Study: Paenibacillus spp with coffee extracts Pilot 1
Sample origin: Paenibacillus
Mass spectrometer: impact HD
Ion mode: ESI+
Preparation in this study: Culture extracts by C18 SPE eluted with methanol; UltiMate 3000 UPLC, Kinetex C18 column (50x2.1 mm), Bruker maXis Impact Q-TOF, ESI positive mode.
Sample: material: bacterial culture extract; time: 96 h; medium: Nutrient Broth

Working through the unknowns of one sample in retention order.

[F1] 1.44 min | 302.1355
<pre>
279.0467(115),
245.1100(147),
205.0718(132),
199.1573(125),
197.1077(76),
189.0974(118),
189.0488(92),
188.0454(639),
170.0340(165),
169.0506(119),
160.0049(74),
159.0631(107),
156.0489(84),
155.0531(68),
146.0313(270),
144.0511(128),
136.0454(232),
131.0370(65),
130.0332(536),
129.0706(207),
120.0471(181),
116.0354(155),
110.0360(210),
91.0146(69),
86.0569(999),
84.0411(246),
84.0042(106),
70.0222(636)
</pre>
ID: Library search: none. No formula scored well.

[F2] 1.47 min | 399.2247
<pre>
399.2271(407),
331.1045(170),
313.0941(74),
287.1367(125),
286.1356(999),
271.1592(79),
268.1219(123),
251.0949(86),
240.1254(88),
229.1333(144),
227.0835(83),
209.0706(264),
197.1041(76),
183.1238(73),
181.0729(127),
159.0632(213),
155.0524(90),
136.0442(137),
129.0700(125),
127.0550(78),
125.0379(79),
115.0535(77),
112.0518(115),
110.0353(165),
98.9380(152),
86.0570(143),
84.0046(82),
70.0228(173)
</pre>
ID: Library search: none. No formula scored well. By mass alone: 127.0550 C10H7+, 115.0535 C9H7+.

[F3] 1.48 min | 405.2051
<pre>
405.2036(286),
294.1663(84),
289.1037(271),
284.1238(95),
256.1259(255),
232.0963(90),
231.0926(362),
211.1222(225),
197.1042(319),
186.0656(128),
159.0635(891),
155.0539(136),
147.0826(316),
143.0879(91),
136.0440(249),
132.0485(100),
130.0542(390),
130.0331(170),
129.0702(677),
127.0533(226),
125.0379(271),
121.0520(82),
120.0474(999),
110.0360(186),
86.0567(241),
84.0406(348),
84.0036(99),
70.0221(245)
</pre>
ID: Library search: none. No formula scored well.

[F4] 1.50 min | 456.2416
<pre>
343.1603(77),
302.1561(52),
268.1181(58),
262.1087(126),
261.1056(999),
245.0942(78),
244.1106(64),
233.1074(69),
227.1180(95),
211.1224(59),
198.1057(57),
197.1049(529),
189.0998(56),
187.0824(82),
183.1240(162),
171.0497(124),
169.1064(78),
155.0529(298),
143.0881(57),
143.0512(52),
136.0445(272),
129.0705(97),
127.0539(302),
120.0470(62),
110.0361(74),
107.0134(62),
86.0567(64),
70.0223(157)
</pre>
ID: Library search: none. No formula scored well. By mass alone: 127.0539 C10H7+.

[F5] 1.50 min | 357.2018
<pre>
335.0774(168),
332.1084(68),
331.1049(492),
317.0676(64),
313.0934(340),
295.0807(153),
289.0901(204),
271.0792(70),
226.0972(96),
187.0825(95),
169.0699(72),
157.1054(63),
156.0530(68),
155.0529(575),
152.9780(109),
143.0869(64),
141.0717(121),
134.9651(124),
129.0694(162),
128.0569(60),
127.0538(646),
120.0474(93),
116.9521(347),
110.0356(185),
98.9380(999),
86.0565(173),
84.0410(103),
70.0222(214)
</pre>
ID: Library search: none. No formula scored well. By mass alone: 127.0538 C10H7+.

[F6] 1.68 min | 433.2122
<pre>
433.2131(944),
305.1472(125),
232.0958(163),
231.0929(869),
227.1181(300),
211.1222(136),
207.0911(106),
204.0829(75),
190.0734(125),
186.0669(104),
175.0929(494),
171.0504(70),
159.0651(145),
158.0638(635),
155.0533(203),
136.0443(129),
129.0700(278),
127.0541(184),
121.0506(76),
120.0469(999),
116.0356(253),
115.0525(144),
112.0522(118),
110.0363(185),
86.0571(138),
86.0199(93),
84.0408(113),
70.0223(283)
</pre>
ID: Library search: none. No formula scored well. By mass alone: 127.0541 C10H7+.

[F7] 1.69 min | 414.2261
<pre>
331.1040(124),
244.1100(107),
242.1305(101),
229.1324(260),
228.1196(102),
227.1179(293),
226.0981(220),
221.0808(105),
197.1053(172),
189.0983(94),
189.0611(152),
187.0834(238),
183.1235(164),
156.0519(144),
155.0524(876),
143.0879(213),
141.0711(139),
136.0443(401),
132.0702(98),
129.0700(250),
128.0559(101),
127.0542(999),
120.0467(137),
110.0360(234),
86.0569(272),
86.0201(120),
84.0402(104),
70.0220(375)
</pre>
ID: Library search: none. No formula scored well. By mass alone: 127.0542 C10H7+.

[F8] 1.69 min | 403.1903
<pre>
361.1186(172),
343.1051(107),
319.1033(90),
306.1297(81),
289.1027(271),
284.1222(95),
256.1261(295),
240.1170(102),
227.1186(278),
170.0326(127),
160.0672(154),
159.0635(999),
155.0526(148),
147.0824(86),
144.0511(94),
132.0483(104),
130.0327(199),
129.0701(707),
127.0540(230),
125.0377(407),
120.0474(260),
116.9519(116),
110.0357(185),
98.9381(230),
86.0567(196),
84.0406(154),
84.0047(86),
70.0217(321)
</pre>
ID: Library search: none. No formula scored well. By mass alone: 127.0540 C10H7+.

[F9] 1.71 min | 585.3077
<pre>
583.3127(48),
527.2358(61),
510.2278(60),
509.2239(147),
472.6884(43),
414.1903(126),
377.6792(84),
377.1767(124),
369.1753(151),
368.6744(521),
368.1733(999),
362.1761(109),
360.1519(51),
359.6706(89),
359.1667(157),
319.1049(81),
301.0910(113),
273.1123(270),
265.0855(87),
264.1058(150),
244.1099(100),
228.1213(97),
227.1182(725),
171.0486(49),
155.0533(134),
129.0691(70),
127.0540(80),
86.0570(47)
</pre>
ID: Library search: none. No formula scored well. By mass alone: 127.0540 C10H7+.

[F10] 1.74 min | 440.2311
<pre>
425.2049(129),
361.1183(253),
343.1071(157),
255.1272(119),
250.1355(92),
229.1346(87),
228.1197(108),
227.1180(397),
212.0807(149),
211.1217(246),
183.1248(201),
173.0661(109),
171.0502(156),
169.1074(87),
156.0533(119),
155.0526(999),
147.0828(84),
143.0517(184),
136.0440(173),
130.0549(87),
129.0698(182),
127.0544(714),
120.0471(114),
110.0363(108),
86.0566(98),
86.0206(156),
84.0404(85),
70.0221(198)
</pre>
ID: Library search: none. No formula scored well. By mass alone: 127.0544 C10H7+.

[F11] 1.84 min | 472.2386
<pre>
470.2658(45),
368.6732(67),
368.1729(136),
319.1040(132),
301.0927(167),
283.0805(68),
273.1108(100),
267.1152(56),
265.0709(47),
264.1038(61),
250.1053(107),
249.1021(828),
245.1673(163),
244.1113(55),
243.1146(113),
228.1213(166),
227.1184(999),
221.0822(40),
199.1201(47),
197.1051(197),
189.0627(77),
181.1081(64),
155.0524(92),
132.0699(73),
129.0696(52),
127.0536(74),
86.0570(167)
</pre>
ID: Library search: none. No formula scored well. By mass alone: 127.0536 C10H7+.

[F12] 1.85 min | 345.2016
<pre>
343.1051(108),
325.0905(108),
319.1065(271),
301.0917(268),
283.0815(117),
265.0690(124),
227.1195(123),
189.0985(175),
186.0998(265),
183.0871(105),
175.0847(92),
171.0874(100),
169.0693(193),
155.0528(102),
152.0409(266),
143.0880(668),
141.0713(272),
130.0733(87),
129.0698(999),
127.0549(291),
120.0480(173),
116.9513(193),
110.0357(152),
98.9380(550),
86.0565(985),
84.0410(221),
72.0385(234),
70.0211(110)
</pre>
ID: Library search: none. No formula scored well. By mass alone: 171.0874 C6H11N4O2+, 127.0549 C10H7+.

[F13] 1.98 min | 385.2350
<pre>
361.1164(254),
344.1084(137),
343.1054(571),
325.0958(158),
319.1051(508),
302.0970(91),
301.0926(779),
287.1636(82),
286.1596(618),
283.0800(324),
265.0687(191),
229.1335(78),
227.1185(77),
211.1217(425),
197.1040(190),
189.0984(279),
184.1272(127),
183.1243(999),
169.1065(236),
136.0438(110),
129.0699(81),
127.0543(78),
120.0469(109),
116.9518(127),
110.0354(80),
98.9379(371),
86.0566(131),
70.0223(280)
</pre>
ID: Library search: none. No formula scored well. By mass alone: 127.0543 C10H7+.

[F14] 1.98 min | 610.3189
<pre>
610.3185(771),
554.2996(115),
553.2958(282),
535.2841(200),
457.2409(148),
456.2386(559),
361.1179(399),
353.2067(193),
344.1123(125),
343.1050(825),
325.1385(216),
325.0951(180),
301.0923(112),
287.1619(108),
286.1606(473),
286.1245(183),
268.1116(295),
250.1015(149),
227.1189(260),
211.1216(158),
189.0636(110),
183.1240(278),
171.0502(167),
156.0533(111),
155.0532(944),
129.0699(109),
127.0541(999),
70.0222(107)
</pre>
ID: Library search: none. No formula scored well. Precursor loses C2H5NO2 to 535.2841. By mass alone: 127.0541 C10H7+.

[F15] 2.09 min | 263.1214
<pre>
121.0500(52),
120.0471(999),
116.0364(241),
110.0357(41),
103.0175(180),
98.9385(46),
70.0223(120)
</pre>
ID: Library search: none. Ranked ion formulas (unconfirmed): C14H19N2OS+, score 0.25.

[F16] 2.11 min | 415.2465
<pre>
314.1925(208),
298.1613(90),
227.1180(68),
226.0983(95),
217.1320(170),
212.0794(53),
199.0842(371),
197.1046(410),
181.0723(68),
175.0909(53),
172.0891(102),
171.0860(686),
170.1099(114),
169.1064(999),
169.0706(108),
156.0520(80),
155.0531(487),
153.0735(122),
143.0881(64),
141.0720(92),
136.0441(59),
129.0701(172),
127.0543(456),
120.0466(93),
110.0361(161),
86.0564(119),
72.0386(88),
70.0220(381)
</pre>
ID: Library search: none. No formula scored well. By mass alone: 127.0543 C10H7+.

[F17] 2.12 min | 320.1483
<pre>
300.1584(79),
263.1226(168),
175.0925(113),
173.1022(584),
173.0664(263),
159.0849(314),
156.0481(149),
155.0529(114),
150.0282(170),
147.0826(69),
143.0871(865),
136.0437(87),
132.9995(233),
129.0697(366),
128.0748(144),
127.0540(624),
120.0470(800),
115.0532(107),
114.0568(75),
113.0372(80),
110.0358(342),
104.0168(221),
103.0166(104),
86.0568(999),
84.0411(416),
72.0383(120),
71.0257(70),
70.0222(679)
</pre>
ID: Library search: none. No formula scored well. By mass alone: 127.0540 C10H7+.

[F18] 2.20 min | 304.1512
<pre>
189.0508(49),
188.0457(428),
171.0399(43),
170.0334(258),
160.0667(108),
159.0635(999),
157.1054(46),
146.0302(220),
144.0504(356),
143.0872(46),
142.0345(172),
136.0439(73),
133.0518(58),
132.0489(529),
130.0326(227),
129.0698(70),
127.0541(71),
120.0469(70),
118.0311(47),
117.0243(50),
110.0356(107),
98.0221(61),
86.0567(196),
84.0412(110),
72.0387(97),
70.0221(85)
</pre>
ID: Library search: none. No formula scored well.

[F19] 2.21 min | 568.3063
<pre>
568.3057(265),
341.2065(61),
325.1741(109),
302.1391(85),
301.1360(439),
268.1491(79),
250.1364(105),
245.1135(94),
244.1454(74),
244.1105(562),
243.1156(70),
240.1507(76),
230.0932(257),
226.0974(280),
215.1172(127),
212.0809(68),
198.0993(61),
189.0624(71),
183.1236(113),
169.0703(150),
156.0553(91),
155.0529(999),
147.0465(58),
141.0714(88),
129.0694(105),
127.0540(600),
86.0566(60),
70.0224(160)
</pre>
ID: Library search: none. No formula scored well. By mass alone: 127.0540 C10H7+.
